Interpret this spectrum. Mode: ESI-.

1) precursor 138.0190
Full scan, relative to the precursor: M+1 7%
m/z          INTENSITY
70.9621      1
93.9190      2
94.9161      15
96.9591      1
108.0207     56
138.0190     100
Ion formula C6H4NO3-; adduct and structure open. A better scan would help confirm this. RT 226 s. CE 30.

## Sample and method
Organism or sample type: Homo sapiens
Acquired on: Thermo Q Exactive Orbitrap
Material: cultured cells
Method: negative mode, reversed phase
Time: 24 h
Strain: 5637 bladder cancer cell line
Sample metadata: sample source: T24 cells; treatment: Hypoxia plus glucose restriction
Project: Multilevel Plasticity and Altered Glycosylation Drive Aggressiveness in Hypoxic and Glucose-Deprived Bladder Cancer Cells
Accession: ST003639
